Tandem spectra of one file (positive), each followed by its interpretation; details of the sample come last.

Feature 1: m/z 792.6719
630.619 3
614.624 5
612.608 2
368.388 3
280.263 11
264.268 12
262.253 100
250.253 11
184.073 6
A weak lead: HexCer 42:2;O2, C48H91NO8, [M+H-H2O]+. (p = 0.61). Retention 1422 s.
Annotated peaks: 614.624 C42H80NO+; 280.263 C18H34NO+; 264.268 C18H34N+; 262.253 C18H32N+; 250.253 C17H32N+

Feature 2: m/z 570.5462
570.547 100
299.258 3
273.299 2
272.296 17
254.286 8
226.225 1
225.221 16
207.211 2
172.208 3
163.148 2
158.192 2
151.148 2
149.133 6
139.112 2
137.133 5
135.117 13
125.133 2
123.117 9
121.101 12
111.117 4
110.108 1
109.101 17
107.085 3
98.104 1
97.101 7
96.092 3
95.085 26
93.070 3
By mass alone: 163.148 C12H19+, 151.148 C11H19+, 149.133 C11H17+, 139.112 C9H15O+, 137.133 C10H17+, 135.117 C10H15+, 125.133 C9H17+, 123.117 C9H15+, 121.101 C9H13+, 111.117 C8H15+, 109.101 C8H13+, 107.085 C8H11+, 97.101 C7H13+, 95.085 C7H11+, 93.070 C7H9+. Retention 1361 s.

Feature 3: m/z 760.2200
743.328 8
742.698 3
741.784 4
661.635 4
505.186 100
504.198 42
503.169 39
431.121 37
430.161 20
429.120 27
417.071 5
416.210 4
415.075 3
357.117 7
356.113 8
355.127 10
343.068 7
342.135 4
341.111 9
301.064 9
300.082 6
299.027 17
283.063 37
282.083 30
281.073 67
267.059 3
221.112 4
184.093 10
Likely siloxane background ion. A better scan would help confirm this. (p = 0.93). Retention 1366 s.

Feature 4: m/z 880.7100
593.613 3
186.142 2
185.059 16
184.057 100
The ion is C52H99NO7P+. A better scan would help confirm this. Retention 1433 s.

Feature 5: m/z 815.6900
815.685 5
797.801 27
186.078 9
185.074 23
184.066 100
Ion formula probably C47H94N2O6P+. The selected precursor is its M+2 isotope peak. Retention 1409 s.

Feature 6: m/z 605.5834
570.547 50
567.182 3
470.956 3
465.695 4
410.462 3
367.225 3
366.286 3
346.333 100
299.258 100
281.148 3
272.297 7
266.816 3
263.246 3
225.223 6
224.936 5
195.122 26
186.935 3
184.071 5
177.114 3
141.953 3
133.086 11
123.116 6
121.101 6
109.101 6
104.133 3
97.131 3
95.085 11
Likely inorganic or metal-containing ion. A better scan would help confirm this. (p = 0.78). Retention 1361 s.

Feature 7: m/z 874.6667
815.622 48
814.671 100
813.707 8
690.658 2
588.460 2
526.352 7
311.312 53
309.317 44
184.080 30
Ion formula probably C52H93NO7P+. A better scan would help confirm this. Retention 1376 s.

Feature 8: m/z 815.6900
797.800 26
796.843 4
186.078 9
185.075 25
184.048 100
Ion formula probably C47H94N2O6P+. The selected precursor is its M+2 isotope peak. Retention 1389 s.

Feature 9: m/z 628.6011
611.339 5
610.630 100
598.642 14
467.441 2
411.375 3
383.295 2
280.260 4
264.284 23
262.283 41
The ion is C42H78NO2+. A better scan would help confirm this. Some main peaks are unassigned, so the spectrum may be mixed. Retention 1420 s.

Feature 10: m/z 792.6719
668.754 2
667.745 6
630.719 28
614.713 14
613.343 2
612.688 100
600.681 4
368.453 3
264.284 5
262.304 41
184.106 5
The ion is C48H90NO7+. A better scan would help confirm this. Some main peaks are unassigned, so the spectrum may be mixed. Retention 1423 s.

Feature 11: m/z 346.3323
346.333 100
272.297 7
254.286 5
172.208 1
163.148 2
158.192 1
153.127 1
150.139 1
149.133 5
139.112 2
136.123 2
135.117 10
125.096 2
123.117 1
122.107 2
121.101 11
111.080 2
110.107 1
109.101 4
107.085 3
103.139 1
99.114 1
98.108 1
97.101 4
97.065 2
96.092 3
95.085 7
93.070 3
By mass alone: 139.112 C9H15O+, 135.117 C10H15+, 125.096 C8H13O+, 121.101 C9H13+, 111.080 C7H11O+, 109.101 C8H13+, 107.085 C8H11+, 97.101 C7H13+, 97.065 C6H9O+, 95.085 C7H11+, 93.070 C7H9+. Retention 1363 s.

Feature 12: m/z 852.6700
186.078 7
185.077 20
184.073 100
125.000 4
A weak lead: PC O-42:5, C50H92NO7P, [M+H]+. The selected precursor is its M+2 isotope peak. (p = 0.64). Retention 1376 s.

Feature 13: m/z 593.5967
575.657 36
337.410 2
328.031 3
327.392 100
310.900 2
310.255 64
Ion formula probably C38H77N2O2+. A better scan would help confirm this. Retention 1436 s.

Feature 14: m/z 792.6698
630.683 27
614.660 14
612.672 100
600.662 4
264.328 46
The ion is C48H90NO7+. A better scan would help confirm this. Retention 1410 s.

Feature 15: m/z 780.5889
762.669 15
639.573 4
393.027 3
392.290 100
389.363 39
The ion is C45H83NO7P+. A better scan would help confirm this. Retention 1367 s.

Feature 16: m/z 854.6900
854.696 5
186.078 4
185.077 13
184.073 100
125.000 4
Probably PC O-42:4, C50H94NO7P, as [M+H]+. The selected precursor is its M+2 isotope peak. (p = 0.76). Retention 1438 s.

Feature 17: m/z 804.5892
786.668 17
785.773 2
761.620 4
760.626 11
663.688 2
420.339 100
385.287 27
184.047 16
The ion is C47H83NO7P+. Likely class: Glycerophospholipids. A better scan would help confirm this. (p = 0.98). Retention 1369 s.
Annotated peaks: 385.287 C22H42O3P+

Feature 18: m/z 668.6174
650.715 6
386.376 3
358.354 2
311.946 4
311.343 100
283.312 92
The ion is C41H82NO5+. A better scan would help confirm this. Some main peaks are unassigned, so the spectrum may be mixed. Retention 1430 s.

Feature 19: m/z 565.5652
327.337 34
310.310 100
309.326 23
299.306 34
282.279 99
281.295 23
[M+H]+ of C36H72N2O2; probably N-[2-(hexadecanoylamino)ethyl]octadecanamide, CCCCCCCCCCCCCCCCCC(=O)NCCNC(=O)CCCCCCCCCCCCCCC or a near isomer. Likely class: Fatty Acyls. (p = 0.73). Retention 1371 s.
Possible structures for C36H72N2O2 [M+H]+ (probability): N-[2-(hexadecanoylamino)ethyl]octadecanamide, CCCCCCCCCCCCCCCCCC(=O)NCCNC(=O)CCCCCCCCCCCCCCC 0.73; none of these 0.27
Annotated peaks: 327.337 C20H43N2O+; 310.310 C20H40NO+; 309.326 C20H41N2+; 299.306 C18H39N2O+; 282.279 C18H36NO+; 281.295 C18H37N2+

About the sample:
Organism: Homo sapiens
Instrument: LTQ Velos ETD
Material: blood plasma
Method: LC-MS/MS lipidomics, positive mode
Title: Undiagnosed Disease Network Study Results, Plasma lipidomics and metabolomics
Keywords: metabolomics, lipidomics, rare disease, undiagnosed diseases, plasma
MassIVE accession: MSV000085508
